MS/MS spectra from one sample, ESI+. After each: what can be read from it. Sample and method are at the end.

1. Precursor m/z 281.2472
ion 69.0699: 83 C5H9+, ion 81.0697: 85 C6H9+
ion 83.0854: 75 C6H11+, ion 95.0854: 64 C7H11+
ion 97.1011: 80 C7H13+, ion 123.1166: 80 C9H15+
ion 245.0806: 97, ion 245.2259: 52 C18H29+ (loss of 2 H2O)
ion 258.0912: 100, ion 263.2365: 45 C18H31O+ (loss of H2O)
Call: The ion is C18H33O2+. Estimated probability 0.98. RT 187 s.

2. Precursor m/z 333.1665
ion 138.0183: 5, ion 270.0417: 15
ion 288.0522: 16, ion 293.0577: 21
ion 303.1198: 12 C15H20NaO5+ (loss of C2H6), ion 303.1559: 27 C16H24NaO4+ (loss of CH2O)
ion 311.0681: 5, ion 315.1563: 27 C17H24NaO4+ (loss of H2O)
ion 316.1176: 5, ion 333.1668: 100 C17H26NaO5+ precursor
Call: Tentative composition C17H26NaO5+. Estimated probability 0.83. RT 190 s.

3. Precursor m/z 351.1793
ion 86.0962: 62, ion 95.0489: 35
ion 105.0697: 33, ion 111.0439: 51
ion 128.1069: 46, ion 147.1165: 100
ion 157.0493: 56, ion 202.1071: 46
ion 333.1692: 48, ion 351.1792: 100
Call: Neutral losses: H2O to 333.1692. By mass alone: 157.0493 C7H9O4+, 128.1069 C7H14NO+, 111.0439 C6H7O2+, 105.0697 C8H9+, 95.0489 C6H7O+, 86.0962 C5H12N+. RT 191 s.

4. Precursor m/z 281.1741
ion 133.1010: 100, ion 147.1165: 67
ion 173.0957: 45, ion 175.1114: 39 C12H15O+
ion 178.0858: 56, ion 193.1221: 43 C12H17O2+ (loss of C4H8O2)
ion 222.1121: 45, ion 245.1533: 43 C16H21O2+ (loss of 2 H2O)
ion 263.1636: 52 C16H23O3+ (loss of H2O), ion 281.1740: 39 C16H25O4+ precursor
Call: Ion C16H25O4+, likely [M+H]+ of C16H24O4; structure open. Estimated probability 0.73. RT 193 s.
Possible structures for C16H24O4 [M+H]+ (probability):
- 0.12 CC1CCCC=CC2CC(O)CC2C(O)C=CC(=O)O1
- 0.88 other

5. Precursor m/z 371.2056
ion 85.0646: 10 C5H9O+, ion 111.0438: 92 C6H7O2+
ion 129.0544: 29 C6H9O3+, ion 135.1166: 15 C10H15+
ion 145.1009: 15 C11H13+, ion 163.1114: 60 C11H15O+
ion 191.1063: 15 C12H15O2+, ion 293.1742: 26 C17H25O4+ (loss of C2H6O3)
ion 311.1845: 100 C17H27O5+ (loss of C2H4O2), ion 312.1881: 10
Call: Ion C19H31O7+, likely [M+H]+ of C19H30O7; structure open. Estimated probability 0.88. RT 202 s.

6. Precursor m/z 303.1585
ion 67.0542: 18 C5H7+, ion 95.0490: 100 C6H7O+
ion 175.0750: 15 C11H11O2+, ion 189.1271: 20 C13H17O+
ion 191.0699: 59 C11H11O3+, ion 217.1218: 17 C14H17O2+ (loss of C4H6O2)
ion 233.1167: 62 C14H17O3+ (loss of C4H6O), ion 244.0963: 66
ion 286.1432: 48, ion 303.1584: 26 C18H23O4+ precursor
Call: Tentative composition C18H23O4+. Estimated probability 0.88. RT 208 s.

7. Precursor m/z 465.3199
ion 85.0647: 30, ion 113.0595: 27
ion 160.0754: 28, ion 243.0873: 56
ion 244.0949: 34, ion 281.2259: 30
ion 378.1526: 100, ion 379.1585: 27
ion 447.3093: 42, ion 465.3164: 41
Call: The ion is C27H45O6+. A better scan would help confirm this. RT 219 s.

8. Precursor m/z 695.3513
ion 112.0391: 3, ion 140.0341: 4
ion 154.0495: 5 C7H8NO3+, ion 182.0444: 65 C8H8NO4+
ion 312.1585: 4, ion 330.1693: 77 C19H24NO4+
ion 331.1727: 9, ion 348.1797: 100 C19H26NO5+
ion 349.1833: 12
Call: Tentative composition C38H51N2O10+. Estimated probability 0.53. RT 220 s.

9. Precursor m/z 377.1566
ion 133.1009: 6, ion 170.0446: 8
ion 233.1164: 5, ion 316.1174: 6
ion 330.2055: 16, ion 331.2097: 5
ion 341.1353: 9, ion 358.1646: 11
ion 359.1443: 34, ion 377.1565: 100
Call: Tentative composition C18H26NaO7+. RT 221 s.

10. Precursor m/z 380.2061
ion 95.0489: 14 C6H7O+, ion 189.0542: 4 C11H9O3+
ion 201.0905: 7 C13H13O2+, ion 205.0490: 6 C11H9O4+
ion 205.0853: 3, ion 317.1373: 13 C18H21O5+ (loss of C2H9NO)
ion 335.1479: 100 C18H23O6+ (loss of C2H7N), ion 336.1513: 13
ion 362.1722: 3
Call: Ion C20H30NO6+, likely [M+NH4]+ of C20H26O6; structure open. Estimated probability 0.85. RT 224 s.

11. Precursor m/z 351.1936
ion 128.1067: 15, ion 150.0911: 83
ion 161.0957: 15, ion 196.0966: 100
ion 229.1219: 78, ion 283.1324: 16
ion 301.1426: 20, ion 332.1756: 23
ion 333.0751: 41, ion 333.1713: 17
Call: Neutral losses: C5H8 to 283.1324. By mass alone: 150.0911 C9H12NO+, 128.1067 C7H14NO+. RT 227 s.

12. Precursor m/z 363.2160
ion 109.1011: 43 C8H13+, ion 119.0854: 40 C9H11+
ion 133.1010: 44, ion 145.1010: 67 C11H13+
ion 159.1165: 60 C12H15+, ion 187.1479: 100 C14H19+
ion 196.0602: 39, ion 201.1635: 65 C15H21+
ion 345.2040: 91, ion 346.1639: 58
Call: Ion C21H31O5+, likely [M+H]+ of C21H30O5; structure open. Estimated probability 0.80. RT 230 s.

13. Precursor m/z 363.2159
ion 133.1009: 42, ion 145.1009: 70 C11H13+
ion 147.1165: 42, ion 159.1165: 59 C12H15+
ion 187.1478: 73 C14H19+, ion 196.0601: 66
ion 201.1634: 100 C15H21+, ion 327.1949: 47 C21H27O3+ (loss of 2 H2O)
ion 344.1852: 48, ion 345.2071: 72
Call: Ion C21H31O5+, likely [M+H]+ of C21H30O5; structure open. Estimated probability 0.81. RT 240 s.

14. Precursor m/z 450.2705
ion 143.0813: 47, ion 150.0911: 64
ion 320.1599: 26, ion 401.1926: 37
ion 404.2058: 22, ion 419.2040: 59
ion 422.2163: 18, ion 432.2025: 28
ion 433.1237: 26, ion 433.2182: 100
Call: Tentative composition C22H36N5O5+. A better scan would help confirm this. Some main peaks are unassigned, so the spectrum may be mixed. RT 240 s.

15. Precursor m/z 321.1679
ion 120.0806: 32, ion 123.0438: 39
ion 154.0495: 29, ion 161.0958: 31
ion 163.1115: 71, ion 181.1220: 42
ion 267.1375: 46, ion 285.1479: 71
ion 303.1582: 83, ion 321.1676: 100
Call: Neutral losses: H2O to 303.1582, 2 H2O to 285.1479, 3 H2O to 267.1375. By mass alone: 163.1115 C11H15O+, 123.0438 C7H7O2+, 120.0806 C8H10N+. RT 241 s.

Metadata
Organism: Alternaria
Acquired on: Q Exactive
Material: fungal culture extract
Extract: ethyl acetate
Time: 3 weeks
Method: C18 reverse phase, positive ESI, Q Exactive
Study: Chemical and Genetic Fungal Diversity
